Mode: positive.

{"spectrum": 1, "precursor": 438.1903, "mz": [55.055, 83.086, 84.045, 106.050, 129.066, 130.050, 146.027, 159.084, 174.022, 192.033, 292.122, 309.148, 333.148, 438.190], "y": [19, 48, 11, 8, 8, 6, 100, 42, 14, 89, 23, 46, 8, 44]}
Losses from the precursor: C5H7NO3 to 309.148. Low-mass fragments fit 130.050 C5H8NO3+, 129.066 C5H9N2O2+, 106.050 C3H8NO3+, 84.045 C4H6NO+, 83.086 C6H11+. Tentative formulas, best first: C17H32N3O8S+ (90% of fragment height). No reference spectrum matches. Energy setting: 27.5.

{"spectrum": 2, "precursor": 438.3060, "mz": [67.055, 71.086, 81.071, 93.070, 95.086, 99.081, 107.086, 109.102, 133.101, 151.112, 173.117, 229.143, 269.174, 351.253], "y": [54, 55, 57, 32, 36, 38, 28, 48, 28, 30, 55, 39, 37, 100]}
Low-mass fragments fit 173.117 C9H17O3+, 109.102 C8H13+, 99.081 C6H11O+, 95.086 C7H11+, 93.070 C7H9+. No formula scored well. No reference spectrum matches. Energy setting: 27.5.

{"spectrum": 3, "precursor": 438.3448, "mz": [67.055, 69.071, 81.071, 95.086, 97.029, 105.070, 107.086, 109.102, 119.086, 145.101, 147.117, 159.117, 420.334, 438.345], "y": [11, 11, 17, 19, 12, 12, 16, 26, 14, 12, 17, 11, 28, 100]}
Losses from the precursor: H2O to 420.334. Low-mass fragments fit 147.117 C11H15+, 109.102 C8H13+, 107.086 C8H11+, 95.086 C7H11+, 81.071 C6H9+. No formula scored well. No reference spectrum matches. Energy setting: 27.5.

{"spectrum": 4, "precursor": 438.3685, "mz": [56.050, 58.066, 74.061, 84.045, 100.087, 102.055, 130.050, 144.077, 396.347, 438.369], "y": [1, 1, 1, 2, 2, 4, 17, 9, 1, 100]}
Low-mass fragments fit 144.077 C5H10N3O2+, 130.050 C5H8NO3+, 102.055 C4H8NO2+, 100.087 C4H10N3+, 84.045 C4H6NO+. No formula scored well. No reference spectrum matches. Energy setting: 27.5.

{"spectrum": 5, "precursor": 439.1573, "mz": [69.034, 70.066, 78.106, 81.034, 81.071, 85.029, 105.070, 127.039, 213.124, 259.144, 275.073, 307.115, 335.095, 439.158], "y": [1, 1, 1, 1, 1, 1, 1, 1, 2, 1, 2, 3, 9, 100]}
Losses from the precursor: C5H8O4 to 307.115. Low-mass fragments fit 127.039 C6H7O3+, 105.070 C8H9+, 81.034 C5H5O+. No formula scored well. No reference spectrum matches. Energy setting: 27.5.

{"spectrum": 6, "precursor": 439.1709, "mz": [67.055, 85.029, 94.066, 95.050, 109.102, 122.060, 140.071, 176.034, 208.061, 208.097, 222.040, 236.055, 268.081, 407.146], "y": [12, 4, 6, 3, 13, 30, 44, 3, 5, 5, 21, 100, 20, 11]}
Losses from the precursor: CH4O to 407.146. Low-mass fragments fit 140.071 C7H10NO2+, 122.060 C7H8NO+, 109.102 C8H13+, 94.066 C6H8N+. Tentative formulas, best first: C20H27N2O9+ (90% of fragment height). The first would be C20H26N2O9 as [M+H]+. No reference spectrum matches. Energy setting: 27.5.

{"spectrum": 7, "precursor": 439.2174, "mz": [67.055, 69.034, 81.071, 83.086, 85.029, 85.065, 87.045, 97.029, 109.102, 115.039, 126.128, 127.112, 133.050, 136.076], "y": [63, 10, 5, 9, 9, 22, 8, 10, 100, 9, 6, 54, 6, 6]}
C19H35O11+; most likely C19H34O11 as [M+H]+. No structure assigned. (p = 0.84). Energy setting: 27.5.

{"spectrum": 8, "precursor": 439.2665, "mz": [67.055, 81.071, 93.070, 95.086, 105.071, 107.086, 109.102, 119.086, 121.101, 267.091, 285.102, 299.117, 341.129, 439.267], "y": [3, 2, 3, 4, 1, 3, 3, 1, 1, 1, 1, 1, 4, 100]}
Low-mass fragments fit 109.102 C8H13+, 107.086 C8H11+, 95.086 C7H11+, 93.070 C7H9+, 81.071 C6H9+. No formula scored well. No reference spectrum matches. Energy setting: 27.5.

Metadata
Species named by the depositors: Astragalus membranaceus
Instrument: Q Exactive
Dataset: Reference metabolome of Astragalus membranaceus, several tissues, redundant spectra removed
